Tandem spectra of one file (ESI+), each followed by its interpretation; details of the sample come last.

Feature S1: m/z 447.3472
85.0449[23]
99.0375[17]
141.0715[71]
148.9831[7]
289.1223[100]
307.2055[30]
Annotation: Tentative composition C28H47O4+. A better scan would help confirm this. Much of the strong signal is not assigned to this ion. Retention 4180 s.

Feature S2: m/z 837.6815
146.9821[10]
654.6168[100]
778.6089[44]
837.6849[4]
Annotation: Probably SM 42:1;O2, C47H95N2O6P, as [M+Na]+. Retention 4189 s.

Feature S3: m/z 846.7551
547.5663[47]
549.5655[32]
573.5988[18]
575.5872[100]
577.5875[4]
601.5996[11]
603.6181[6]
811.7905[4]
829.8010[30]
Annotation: Tentative composition C53H100NO6+. A better scan would help confirm this. Retention 4199 s.

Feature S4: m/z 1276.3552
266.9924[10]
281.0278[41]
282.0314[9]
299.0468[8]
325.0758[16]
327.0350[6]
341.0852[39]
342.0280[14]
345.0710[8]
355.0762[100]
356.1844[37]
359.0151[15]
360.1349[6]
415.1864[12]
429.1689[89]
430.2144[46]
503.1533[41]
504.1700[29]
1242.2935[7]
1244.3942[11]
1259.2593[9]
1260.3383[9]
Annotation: Likely siloxane background ion. A better scan would help confirm this. Retention 4204 s.

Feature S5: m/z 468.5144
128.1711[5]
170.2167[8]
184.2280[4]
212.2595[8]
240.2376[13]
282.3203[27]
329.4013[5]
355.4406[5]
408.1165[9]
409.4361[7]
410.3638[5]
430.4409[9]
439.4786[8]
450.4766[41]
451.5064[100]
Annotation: Composition C31H66NO+; not identified further. A better scan would help confirm this. Much of the strong signal is not assigned to this ion. Retention 4210 s.

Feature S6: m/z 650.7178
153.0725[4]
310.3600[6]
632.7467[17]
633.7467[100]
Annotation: Likely inorganic or metal-containing ion. A better scan would help confirm this. Retention 4218 s.

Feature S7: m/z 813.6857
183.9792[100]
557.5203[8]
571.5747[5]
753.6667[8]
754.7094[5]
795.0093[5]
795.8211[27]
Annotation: Tentative composition C47H94N2O6P+. Class: Sphingolipids. Retention 4222 s.

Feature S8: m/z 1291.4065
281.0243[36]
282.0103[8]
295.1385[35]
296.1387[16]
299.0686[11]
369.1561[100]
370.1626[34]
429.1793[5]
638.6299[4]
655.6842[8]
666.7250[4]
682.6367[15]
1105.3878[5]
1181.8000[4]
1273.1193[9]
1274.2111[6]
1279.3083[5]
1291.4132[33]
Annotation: Likely siloxane background ion. A better scan would help confirm this. Retention 4225 s.

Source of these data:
Source: Homo sapiens
Mass spectrometer: LTQ Orbitrap Velos
Preparation in this study: MPLEx chloroform/methanol extraction of cells; lipid (organic) phase dried and analysed by LC-MS/MS on an LTQ Orbitrap Velos, HSS T3 column, positive mode.
Run details: treatment: mock infection (no virus); method: lipidomics LC-MS/MS, positive mode, HSS T3, LTQ Orbitrap Velos; material: primary lung fibroblasts; time: 24 h
Data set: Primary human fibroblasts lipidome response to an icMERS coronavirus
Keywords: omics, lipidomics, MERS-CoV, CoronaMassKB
